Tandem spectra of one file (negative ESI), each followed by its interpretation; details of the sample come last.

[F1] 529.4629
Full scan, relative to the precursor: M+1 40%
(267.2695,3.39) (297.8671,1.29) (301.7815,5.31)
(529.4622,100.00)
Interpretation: Tentative composition C35H61O3-. A better scan would help confirm this. Elutes at 438 s. Energy setting: 40.

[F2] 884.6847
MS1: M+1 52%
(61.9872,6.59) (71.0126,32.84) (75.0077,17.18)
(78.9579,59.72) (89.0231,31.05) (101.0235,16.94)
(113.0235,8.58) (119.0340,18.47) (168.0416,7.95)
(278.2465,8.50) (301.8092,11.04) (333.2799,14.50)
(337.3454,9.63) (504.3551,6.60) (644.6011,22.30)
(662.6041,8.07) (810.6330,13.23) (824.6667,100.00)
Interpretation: Tentative composition C50H94NO11-. A better scan would help confirm this. Elutes at 442 s. Energy setting: 40.

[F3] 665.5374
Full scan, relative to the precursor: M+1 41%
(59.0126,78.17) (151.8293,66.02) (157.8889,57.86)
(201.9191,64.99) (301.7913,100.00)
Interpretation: Tentative composition C40H73O7-. Some main peaks are unassigned, so the spectrum may be mixed. Elutes at 437 s. Energy setting: 40.

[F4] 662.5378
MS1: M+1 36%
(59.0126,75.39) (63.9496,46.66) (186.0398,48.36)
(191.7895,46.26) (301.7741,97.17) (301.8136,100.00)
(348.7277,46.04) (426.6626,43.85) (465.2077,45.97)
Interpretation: Reads as inorganic or metal-containing ion. Estimated probability 0.65. Elutes at 443 s. Energy setting: 40.

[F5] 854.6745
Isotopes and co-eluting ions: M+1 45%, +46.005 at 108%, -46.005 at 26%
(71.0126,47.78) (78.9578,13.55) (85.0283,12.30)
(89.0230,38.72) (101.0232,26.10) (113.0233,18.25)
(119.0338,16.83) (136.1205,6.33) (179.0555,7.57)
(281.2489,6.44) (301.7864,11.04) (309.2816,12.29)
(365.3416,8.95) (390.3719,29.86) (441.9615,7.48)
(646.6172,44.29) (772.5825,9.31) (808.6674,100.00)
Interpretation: The ion is C49H92NO10-. Elutes at 439 s. Energy setting: 40.

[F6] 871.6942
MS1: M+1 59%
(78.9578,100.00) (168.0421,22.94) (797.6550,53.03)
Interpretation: C49H96N2O8P-; most likely C47H93N2O6P as [M+CH3COO]-. No structure assigned. Elutes at 437 s. Energy setting: 40.

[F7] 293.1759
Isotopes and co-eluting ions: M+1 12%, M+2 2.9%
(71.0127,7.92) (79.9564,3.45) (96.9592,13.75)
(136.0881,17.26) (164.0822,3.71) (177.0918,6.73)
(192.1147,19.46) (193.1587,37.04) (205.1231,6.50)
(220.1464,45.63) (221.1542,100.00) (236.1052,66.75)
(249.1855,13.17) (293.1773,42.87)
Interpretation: Losses from the precursor: CO2 to 249.1855. Tentative formulas, best first: C17H25O4-, score 0.84. The first would be C17H26O4 as [M-H]-. If C17H25O4-: peaks explained: 249.1855 C16H25O2-, 221.1542 C14H21O2-, 205.1231 C13H17O2-, 193.1587 C13H21O-, 177.0918 C11H13O2-. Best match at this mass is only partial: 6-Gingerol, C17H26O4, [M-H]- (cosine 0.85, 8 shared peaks). Elutes at 443 s. Energy setting: 40.

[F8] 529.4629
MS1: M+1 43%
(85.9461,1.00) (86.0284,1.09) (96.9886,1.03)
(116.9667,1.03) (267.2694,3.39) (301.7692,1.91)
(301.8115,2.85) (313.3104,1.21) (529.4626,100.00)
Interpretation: Tentative composition C35H61O3-. A better scan would help confirm this. Elutes at 443 s. Energy setting: 40.

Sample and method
Organism or sample type: Homo sapiens; Rickettsia parkeri
Acquired on: Thermo Q Exactive HF hybrid Orbitrap
Study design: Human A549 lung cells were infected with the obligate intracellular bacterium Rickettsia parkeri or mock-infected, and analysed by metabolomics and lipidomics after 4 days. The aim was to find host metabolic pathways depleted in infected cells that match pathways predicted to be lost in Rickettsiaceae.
Run details: time: 4 days; strain: A549; material: A549 cells; treatment: Rickettsia parkeri infection
Study: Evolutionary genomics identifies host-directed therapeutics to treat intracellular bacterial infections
